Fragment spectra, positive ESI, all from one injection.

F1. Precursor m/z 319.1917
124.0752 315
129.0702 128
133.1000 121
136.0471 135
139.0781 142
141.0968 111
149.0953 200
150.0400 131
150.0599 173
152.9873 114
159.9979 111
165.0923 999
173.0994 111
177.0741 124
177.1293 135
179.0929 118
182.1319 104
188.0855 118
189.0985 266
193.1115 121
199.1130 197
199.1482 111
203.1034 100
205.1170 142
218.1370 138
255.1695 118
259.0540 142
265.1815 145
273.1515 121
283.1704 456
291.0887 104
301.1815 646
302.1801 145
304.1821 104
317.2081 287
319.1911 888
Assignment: Composition C19H27O4+; not identified further. A better scan would help confirm this. Elutes at 4.5 min.

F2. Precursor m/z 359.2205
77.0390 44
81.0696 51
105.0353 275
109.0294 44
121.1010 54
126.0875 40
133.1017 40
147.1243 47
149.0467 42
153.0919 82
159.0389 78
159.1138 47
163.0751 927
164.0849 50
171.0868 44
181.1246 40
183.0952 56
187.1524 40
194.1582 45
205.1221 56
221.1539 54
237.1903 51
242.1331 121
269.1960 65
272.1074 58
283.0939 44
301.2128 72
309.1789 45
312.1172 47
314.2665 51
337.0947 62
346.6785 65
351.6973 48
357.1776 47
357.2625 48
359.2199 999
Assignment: Tentative composition C20H32NaO4+. A better scan would help confirm this. Elutes at 4.5 min.
Assigned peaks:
- 359.2199 = C20H32NaO4+ precursor
- 301.2128 = C18H30NaO2+
- 221.1539 = C14H21O2+
- 205.1221 = C13H17O2+
- 163.0751 = C10H11O2+
- 153.0919 = C9H13O2+
- 133.1017 = C10H13+
- 121.1010 = C9H13+
- 81.0696 = C6H9+
- 77.0390 = C6H5+

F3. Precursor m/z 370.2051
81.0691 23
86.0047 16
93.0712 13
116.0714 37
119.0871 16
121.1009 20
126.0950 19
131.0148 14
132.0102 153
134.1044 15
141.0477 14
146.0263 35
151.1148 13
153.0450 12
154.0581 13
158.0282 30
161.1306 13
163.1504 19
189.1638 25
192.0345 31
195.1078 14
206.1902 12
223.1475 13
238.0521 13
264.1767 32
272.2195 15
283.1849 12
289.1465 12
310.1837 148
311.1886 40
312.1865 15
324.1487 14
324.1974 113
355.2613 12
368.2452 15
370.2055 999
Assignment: Tentative composition C19H32NO4S+. A better scan would help confirm this. Elutes at 4.5 min.

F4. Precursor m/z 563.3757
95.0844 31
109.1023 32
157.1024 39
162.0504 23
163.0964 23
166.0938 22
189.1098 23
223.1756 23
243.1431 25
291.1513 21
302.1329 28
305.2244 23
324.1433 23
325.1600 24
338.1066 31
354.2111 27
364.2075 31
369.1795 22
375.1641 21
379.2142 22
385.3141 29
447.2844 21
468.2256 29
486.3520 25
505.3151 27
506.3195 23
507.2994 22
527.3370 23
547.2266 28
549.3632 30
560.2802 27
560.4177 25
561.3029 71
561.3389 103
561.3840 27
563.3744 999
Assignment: Composition C27H56NaO10+; not identified further. Another ion of the same compound would help confirm this. Elutes at 4.6 min.

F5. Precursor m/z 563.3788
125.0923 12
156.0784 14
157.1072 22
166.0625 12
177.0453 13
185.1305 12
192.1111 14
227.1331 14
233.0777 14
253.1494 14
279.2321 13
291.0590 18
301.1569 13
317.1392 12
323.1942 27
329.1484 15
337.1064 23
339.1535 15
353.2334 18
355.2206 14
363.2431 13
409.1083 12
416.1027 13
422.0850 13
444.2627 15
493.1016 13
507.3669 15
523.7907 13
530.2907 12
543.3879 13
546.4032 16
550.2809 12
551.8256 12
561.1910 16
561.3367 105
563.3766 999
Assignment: Tentative composition C27H56NaO10+. Another ion of the same compound would help confirm this. Elutes at 4.6 min.

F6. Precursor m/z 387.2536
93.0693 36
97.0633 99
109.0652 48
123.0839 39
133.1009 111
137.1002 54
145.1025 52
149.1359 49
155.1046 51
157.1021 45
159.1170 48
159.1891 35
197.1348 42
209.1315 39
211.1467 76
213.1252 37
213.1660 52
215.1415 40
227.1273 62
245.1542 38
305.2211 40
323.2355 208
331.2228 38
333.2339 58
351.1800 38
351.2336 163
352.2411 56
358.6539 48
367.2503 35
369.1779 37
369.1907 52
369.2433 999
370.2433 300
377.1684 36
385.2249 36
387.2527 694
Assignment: Ion C24H35O4+, likely [M+H]+ of C24H34O4; structure open. A better scan would help confirm this. Elutes at 4.6 min.
Possible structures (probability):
- 3,12-Dioxochol-4-en-24-oic Acid, CC(CCC(=O)O)C1CCC2C3CCC4=CC(=O)CCC4(C)C3CC(=O)C12C as [M+H]+ 9%
- 1,7-Dioxo-5beta-chol-2-en-24-oic acid, CC(CCC(=O)O)C1CCC2C3C(=O)CC4CC=CC(=O)C4(C)C3CCC12C as [M+H]+ 4%
- 7,12-Dioxochol-5-en-24-oic Acid, CC(CCC(=O)O)C1CCC2C3C(=O)C=C4CCCCC4(C)C3CC(=O)C12C as [M+H]+ 4%
- CC(CCC(=O)O)C1CCC2C3C(O)CC4CC(O)CCC4(C)C3C(=O)C(O)C12C as [M+H-2H2O]+ 3%
- none of these 80%
Assigned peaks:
- 387.2527 = C24H35O4+ precursor
- 369.2433 = C24H33O3+
- 351.2336 = C24H31O2+
- 323.2355 = C23H31O+
- 227.1273 = C12H19O4+
- 159.1170 = C12H15+
- 157.1021 = C12H13+
- 133.1009 = C10H13+
- 109.0652 = C7H9O+

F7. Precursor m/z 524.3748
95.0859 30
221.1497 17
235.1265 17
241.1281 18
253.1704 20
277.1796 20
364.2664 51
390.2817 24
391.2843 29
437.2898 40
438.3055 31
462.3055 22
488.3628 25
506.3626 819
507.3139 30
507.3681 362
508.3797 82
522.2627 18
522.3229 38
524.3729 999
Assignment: Tentative composition C33H50NO4+. A better scan would help confirm this. Elutes at 4.6 min.
Assigned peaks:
- 524.3729 = C33H50NO4+ precursor
- 506.3626 = C33H48NO3+

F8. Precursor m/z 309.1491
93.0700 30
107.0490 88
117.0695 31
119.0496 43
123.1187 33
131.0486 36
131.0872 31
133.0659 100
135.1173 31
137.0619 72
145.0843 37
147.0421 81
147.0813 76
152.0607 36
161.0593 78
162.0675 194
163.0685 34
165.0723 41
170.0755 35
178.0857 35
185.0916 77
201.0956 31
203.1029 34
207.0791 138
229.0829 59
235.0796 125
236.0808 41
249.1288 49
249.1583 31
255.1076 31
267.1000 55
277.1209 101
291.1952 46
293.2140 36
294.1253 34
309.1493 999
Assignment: Composition C20H21O3+; not identified further. A better scan would help confirm this. Elutes at 4.6 min.

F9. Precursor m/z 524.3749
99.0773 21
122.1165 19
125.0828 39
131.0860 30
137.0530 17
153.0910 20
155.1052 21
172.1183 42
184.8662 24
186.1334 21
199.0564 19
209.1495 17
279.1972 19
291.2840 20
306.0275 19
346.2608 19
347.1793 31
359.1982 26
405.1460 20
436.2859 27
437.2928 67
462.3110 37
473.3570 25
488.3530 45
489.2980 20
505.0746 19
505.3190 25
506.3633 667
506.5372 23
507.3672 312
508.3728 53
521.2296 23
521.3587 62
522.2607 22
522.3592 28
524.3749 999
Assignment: Tentative composition C33H50NO4+. A better scan would help confirm this. Elutes at 4.7 min.
Assigned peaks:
- 524.3749 = C33H50NO4+ precursor
- 506.3633 = C33H48NO3+
- 488.3530 = C33H46NO2+
- 437.2928 = C28H39NO3+•
- 436.2859 = C28H38NO3+
- 131.0860 = C10H11+

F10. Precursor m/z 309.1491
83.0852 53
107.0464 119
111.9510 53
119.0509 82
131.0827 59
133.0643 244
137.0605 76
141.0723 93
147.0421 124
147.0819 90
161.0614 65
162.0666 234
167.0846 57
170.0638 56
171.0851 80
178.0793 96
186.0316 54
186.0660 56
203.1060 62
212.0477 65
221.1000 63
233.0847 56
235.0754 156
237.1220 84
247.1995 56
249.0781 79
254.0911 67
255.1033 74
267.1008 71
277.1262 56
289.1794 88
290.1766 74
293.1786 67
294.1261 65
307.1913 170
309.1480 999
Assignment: Tentative composition C20H21O3+. Elutes at 4.7 min.

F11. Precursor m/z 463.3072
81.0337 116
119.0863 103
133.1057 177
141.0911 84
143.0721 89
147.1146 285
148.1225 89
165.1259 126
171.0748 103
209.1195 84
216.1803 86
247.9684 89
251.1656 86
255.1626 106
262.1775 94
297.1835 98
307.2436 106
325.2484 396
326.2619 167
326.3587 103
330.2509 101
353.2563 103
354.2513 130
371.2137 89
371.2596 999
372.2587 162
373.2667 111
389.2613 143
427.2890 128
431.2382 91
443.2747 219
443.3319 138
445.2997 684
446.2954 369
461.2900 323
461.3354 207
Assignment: Composition C27H43O6+; not identified further. A better scan would help confirm this. Elutes at 4.7 min.

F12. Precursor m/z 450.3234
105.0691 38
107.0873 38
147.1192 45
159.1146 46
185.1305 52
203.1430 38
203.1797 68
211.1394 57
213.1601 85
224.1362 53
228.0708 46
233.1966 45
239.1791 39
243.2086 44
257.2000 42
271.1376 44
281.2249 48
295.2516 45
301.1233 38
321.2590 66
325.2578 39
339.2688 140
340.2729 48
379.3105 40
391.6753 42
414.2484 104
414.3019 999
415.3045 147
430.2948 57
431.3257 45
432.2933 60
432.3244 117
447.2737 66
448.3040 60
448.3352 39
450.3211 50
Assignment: [M+H]+ of C26H43NO5; probably glycodeoxycholic acid, CC(CCC(=O)NCC(=O)O)C1CCC2C3CCC4CC(O)CCC4(C)C3CC(O)C12C or a near isomer. Likely class: Steroids and steroid derivatives. Elutes at 4.7 min.
Possible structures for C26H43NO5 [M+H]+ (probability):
- glycodeoxycholic acid, CC(CCC(=O)NCC(=O)O)C1CCC2C3CCC4CC(O)CCC4(C)C3CC(O)C12C 35%
- Glycohyodeoxycholic acid, CC(CCC(=O)NCC(=O)O)C1CCC2C3CC(O)C4CC(O)CCC4(C)C3CCC12C 4%
- none of these 61%
Assigned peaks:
- 450.3211 = C26H44NO5+ precursor
- 414.3019 = C26H40NO3+
- 339.2688 = C24H35O+
- 321.2590 = C24H33+
- 203.1797 = C15H23+

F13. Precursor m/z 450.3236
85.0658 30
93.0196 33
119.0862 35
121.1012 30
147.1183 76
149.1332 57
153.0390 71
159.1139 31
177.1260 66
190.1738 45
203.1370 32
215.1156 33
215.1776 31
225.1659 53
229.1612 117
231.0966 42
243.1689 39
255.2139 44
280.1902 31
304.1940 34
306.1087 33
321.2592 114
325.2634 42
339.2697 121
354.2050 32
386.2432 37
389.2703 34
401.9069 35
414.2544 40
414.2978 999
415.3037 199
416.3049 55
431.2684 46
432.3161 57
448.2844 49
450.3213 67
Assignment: Tentative composition C26H44NO5+. Elutes at 4.7 min.

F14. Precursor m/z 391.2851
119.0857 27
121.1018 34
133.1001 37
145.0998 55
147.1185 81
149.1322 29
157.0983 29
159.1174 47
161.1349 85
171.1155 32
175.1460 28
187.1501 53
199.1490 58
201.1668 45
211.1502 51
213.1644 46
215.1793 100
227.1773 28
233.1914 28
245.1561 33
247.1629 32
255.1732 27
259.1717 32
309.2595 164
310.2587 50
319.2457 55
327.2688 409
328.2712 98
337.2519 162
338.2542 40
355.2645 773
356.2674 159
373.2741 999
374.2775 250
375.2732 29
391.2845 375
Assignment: [M+H]+ of C24H38O4; best candidate, uncertain: 12-Ketolithocholic acid, CC(CCC(=O)O)C1CCC2C3CCC4CC(O)CCC4(C)C3CC(=O)C12C. Likely class: Steroids and steroid derivatives. Elutes at 4.7 min.
Possible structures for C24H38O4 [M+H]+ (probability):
- 12-Ketolithocholic acid, CC(CCC(=O)O)C1CCC2C3CCC4CC(O)CCC4(C)C3CC(=O)C12C 59%
- CC(CCC(=O)O)C1CCC2C3CCC4CCCCC4(C)C3C(=O)C(O)C12C 7%
- 3beta-Hydroxy-11-oxo-5beta-cholan-24-oic Acid, CC(CCC(=O)O)C1CCC2C3CCC4CC(O)CCC4(C)C3C(=O)CC12C 4%
- 3a,7k-chenodeoxy-cholic-acid, CC(CCC(=O)O)C1CCC2C3C(=O)CC4CC(O)CCC4(C)C3CCC12C 4%
- 7beta-Hydroxy-12-oxo-5beta-cholan-24-oic Acid, CC(CCC(=O)O)C1CCC2C3C(O)CC4CCCCC4(C)C3CC(=O)C12C 4%
- none of these 22%
Assigned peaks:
- 391.2845 = C24H39O4+ precursor
- 373.2741 = C24H37O3+
- 355.2645 = C24H35O2+
- 337.2519 = C24H33O+
- 327.2688 = C23H35O+
- 215.1793 = C16H23+
- 213.1644 = C16H21+
- 199.1490 = C15H19+
- 159.1174 = C12H15+

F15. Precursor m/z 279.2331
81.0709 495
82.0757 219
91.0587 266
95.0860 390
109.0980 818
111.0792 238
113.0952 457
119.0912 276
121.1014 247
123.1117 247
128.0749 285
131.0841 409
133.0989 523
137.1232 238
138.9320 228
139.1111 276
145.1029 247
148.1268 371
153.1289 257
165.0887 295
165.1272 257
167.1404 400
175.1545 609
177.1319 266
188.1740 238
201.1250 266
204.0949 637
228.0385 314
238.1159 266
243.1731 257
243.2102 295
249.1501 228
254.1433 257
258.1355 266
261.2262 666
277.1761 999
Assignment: Fragments with one fitting formula: 121.1014 C9H13+, 95.0860 C7H11+. Elutes at 4.7 min.

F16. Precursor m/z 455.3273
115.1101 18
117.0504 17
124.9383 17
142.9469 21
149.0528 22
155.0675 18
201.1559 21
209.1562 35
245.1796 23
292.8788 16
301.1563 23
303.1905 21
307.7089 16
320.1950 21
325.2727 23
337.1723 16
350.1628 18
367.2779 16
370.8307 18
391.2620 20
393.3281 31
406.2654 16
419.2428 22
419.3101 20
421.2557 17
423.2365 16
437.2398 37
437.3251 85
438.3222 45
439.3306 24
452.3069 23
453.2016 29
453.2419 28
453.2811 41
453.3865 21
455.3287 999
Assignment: Tentative composition C28H43N2O3+. A better scan would help confirm this. Elutes at 4.8 min.

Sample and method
Organism: Homo sapiens
MS platform: maXis
Preparation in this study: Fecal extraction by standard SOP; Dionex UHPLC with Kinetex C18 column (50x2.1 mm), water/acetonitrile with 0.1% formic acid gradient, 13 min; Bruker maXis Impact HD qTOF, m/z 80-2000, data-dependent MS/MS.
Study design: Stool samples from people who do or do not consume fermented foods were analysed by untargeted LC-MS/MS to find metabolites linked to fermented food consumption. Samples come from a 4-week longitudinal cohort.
Material: feces
Dataset: Danone fermentation study
Keywords: fecal, fermentation, fermented foods
Repository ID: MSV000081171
